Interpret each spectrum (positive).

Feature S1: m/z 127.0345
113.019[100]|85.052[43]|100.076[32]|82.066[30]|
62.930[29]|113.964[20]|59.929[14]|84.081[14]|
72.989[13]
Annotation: No confident formula. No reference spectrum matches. RT 1140 s. CE 30.

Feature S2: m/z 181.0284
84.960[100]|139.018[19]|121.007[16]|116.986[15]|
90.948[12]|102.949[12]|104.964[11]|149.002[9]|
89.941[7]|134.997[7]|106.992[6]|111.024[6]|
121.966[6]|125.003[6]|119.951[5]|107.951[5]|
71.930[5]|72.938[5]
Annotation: Likely inorganic or metal-containing ion. Confidence 0.80. RT 1142 s. CE 30.

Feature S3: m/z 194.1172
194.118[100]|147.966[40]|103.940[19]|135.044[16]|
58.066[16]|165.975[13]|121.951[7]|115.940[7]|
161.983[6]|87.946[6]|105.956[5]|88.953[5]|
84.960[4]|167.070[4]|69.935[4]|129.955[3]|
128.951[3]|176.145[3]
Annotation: Best ion formula, uncertain: C11H16NO2+. This scan alone may not settle the call. The spectrum may be mixed. RT 1160 s. CE 30.

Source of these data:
Organism: Homo sapiens
Mass spectrometer: Agilent 6545 QTOF
Preparation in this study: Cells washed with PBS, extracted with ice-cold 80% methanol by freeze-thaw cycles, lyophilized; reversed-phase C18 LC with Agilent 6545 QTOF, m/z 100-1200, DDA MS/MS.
This injection: strain: MDA-MB-231; genotype: KDM2B knockdown (shKDM2B); material: breast cancer cells; extract: 80% methanol; chromatography: Reversed phase; Agilent InfityLab Poroshell 120 SB-C18 (100 x 2.1mm, 2.7um)
Data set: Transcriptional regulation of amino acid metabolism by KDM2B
